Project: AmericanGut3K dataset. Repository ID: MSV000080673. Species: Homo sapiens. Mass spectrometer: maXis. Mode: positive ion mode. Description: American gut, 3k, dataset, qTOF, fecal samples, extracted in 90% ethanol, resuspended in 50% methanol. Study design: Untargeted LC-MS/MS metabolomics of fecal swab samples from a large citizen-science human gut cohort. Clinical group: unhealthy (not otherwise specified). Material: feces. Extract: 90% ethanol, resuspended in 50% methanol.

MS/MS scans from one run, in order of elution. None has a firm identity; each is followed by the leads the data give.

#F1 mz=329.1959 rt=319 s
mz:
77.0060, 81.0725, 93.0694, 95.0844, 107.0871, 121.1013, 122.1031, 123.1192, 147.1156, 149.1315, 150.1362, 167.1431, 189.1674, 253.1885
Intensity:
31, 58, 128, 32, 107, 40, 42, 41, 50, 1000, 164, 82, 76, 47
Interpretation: Likely formula C17H28O6 ([M+H]+, ion C17H29O6+). This scan alone may not settle the call. Estimated probability 0.75.
Peak assignments: 93.0694 C7H9+ | 121.1013 C9H13+ | 147.1156 C11H15+ | 149.1315 C11H17+ | 167.1431 C11H19O+

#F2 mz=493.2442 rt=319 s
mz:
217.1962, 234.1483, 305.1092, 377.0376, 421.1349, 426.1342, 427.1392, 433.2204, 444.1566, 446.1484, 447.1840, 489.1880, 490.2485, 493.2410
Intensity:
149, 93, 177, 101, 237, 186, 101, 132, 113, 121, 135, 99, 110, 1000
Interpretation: Best ion formula, uncertain: C24H38NaO9+. This scan alone may not settle the call.

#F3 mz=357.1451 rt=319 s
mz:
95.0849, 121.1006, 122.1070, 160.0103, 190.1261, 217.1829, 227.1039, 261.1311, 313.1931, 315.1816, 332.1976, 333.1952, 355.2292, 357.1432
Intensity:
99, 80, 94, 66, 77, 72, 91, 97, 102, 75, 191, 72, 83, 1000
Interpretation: Small ions: 121.1006 C9H13+, 95.0849 C7H11+. No confident formula. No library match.

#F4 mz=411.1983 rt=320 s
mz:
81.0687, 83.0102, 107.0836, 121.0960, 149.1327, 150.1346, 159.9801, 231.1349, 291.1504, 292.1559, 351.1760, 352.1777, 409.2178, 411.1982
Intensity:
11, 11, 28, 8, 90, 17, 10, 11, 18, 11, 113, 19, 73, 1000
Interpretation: Best ion formula, uncertain: C19H32NaO8+. This scan alone may not settle the call. Estimated probability 0.86.
Peak assignments: 81.0687 C6H9+ | 83.0102 C2H4NaO2+ | 149.1327 C11H17+ | 231.1349 C13H20NaO2+ | 351.1760 C17H28NaO6+ loss of C2H4O2 | 411.1982 precursor

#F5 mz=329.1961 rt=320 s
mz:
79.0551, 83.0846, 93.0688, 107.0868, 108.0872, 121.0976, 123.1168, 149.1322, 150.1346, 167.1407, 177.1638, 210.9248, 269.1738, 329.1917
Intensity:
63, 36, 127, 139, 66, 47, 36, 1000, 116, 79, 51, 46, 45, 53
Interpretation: Likely formula C17H28O6 ([M+H]+, ion C17H29O6+). This scan alone may not settle the call. Estimated probability 0.75.
Peak assignments: 93.0688 C7H9+ | 149.1322 C11H17+ | 177.1638 C13H21+ | 269.1738 C15H25O4+ loss of C2H4O2 | 329.1917 precursor

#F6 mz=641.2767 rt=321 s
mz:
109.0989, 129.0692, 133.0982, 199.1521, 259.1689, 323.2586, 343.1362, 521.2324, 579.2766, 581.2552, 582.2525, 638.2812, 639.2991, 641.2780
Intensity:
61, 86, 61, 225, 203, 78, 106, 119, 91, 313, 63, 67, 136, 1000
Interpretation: Mass differences fit C2H4O2 to 581.2552. Small ions: 129.0692 C10H9+. No confident formula. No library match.

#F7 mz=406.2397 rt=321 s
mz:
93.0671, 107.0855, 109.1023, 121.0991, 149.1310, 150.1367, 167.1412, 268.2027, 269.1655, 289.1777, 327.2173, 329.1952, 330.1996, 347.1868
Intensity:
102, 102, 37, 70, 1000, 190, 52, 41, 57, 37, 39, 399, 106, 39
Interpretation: Best ion formula, uncertain: C23H36NO3S+. This scan alone may not settle the call.

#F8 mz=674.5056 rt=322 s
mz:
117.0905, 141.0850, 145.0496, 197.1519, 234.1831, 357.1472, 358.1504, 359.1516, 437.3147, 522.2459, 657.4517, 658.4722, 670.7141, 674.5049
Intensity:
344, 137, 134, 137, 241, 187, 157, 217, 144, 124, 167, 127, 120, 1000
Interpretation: Best ion formula, uncertain: C33H72NO12+. This scan alone may not settle the call.

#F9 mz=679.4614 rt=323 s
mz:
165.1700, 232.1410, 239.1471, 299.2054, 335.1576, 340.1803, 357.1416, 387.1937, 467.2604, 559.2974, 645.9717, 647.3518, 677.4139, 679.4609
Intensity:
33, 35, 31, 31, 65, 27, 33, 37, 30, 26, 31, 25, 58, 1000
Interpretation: Best ion formula, uncertain: C33H68NaO12+. Another ion of the same compound would help confirm this.

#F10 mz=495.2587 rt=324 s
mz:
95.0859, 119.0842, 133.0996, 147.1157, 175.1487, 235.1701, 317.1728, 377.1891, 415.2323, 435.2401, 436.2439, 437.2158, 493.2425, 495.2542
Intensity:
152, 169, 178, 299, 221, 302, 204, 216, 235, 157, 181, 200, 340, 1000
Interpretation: Best ion formula, uncertain: C26H39O9+.

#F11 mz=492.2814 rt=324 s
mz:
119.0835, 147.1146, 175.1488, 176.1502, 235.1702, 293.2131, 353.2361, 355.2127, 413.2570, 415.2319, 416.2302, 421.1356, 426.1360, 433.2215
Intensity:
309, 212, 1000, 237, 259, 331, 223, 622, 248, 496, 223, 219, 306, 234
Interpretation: The ion is C23H42NO10+. This scan alone may not settle the call.

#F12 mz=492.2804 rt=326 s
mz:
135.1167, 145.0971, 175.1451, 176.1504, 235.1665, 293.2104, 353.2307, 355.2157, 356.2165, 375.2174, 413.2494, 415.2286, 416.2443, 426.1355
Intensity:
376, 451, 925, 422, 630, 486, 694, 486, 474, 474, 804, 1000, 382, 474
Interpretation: Best ion formula, uncertain: C23H42NO10+. This scan alone may not settle the call. Some main peaks are unassigned, so the spectrum may be mixed.

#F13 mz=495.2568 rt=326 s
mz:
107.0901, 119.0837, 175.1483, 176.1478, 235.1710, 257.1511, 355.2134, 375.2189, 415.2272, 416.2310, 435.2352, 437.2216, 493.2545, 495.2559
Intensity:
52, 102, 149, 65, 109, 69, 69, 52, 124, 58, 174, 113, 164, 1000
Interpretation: Best ion formula, uncertain: C24H40NaO9+. This scan alone may not settle the call.

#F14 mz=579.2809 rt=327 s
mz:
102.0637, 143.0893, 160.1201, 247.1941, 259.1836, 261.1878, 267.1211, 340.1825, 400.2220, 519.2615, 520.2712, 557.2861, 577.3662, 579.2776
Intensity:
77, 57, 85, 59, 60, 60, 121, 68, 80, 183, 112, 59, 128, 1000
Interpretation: Best ion formula, uncertain: C28H44NaO11+. This scan alone may not settle the call.

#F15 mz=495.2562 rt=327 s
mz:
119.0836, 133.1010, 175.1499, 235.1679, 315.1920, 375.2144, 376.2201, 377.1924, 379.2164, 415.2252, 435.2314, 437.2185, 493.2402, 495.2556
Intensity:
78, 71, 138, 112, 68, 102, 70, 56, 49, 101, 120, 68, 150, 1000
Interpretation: Best ion formula, uncertain: C24H40NaO9+.
